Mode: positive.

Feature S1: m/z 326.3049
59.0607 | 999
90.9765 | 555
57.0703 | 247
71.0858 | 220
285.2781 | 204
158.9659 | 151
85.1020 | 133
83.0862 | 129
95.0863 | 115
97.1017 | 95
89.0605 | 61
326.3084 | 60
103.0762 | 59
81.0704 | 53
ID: Ion formula C20H40NO2+; adduct and structure open. Much of the strong signal is not assigned to this ion. RT 0.1 min.

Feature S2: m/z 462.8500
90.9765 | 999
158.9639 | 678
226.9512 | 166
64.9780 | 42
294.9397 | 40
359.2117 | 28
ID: Reads as salt cluster ion (C4H8O10Cl2Na6K+). Estimated probability 0.87. RT 0.1 min.

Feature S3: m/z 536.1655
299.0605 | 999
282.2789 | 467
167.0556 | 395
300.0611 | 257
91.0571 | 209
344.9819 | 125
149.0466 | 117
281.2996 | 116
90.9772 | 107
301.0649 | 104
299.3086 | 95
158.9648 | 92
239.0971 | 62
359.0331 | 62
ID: Likely siloxane background ion. Estimated probability 0.95. RT 0.1 min.

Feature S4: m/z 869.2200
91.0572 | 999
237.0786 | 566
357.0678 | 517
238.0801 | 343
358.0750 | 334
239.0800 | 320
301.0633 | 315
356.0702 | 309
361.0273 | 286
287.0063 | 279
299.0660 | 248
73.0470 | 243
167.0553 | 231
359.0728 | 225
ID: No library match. No confident formula. RT 0.1 min.

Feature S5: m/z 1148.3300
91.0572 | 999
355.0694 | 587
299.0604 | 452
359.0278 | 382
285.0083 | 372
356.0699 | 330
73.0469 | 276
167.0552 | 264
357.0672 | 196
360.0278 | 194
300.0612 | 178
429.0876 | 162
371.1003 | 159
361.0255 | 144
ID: Likely siloxane background ion. Estimated probability 0.95. RT 0.2 min.

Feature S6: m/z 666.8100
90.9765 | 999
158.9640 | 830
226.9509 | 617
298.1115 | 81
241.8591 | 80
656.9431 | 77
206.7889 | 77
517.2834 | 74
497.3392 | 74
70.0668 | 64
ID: Likely inorganic or metal-containing ion. Estimated probability 0.80. RT 0.2 min.

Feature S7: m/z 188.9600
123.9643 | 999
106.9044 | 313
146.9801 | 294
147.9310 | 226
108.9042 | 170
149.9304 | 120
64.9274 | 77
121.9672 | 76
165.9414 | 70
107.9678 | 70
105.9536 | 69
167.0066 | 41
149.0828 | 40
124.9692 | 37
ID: Likely inorganic or metal-containing ion. Estimated probability 0.80. RT 0.3 min.

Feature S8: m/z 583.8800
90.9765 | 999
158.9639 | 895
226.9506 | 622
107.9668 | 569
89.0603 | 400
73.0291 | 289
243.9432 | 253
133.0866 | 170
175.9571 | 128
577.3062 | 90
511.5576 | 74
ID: Likely inorganic or metal-containing ion. Estimated probability 0.80. RT 0.3 min.

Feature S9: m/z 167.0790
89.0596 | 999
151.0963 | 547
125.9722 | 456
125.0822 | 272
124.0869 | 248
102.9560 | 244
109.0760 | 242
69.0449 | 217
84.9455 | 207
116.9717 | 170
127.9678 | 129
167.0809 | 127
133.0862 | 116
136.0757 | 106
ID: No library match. No confident formula. RT 0.3 min.

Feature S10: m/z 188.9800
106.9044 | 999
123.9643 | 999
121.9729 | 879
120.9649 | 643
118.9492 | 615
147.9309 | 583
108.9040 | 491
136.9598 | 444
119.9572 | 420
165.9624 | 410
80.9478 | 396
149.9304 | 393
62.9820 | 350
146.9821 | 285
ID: Likely inorganic or metal-containing ion. Estimated probability 0.80. RT 0.4 min.

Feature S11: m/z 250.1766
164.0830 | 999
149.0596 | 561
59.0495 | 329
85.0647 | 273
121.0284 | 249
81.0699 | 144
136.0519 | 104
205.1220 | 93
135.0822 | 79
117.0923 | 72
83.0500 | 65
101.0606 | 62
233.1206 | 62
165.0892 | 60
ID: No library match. No confident formula. RT 0.4 min.

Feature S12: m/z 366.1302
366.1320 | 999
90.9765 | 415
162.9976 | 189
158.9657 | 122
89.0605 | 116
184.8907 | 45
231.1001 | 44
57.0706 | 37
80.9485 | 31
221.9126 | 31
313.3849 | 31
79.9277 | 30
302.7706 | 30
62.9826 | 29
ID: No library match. No confident formula. RT 0.4 min.

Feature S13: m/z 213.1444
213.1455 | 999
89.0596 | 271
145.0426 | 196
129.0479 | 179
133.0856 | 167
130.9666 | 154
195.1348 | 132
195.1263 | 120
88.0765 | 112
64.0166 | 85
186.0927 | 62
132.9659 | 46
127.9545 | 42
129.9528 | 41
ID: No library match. No confident formula. Mass differences fit H2O to 195.1348. RT 0.4 min.

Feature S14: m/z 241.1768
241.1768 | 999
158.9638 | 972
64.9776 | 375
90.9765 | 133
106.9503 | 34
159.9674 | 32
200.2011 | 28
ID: Ion formula C12H26NaO3+; adduct and structure open. Another ion of the same compound would help confirm this. Much of the strong signal is not assigned to this ion. RT 0.4 min.

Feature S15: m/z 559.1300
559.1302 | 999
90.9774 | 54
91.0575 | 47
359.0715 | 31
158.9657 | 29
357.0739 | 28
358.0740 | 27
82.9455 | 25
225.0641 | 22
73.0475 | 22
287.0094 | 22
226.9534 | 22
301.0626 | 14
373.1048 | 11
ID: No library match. No confident formula. RT 0.5 min.

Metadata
Acquired on: Q Exactive
Preparation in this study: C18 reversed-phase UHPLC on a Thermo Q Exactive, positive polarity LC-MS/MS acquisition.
Run type: pooled QC
Method: C18 RP-UHPLC, positive mode, Q Exactive
Title: ONR HumanStudy
Tags: Sleep
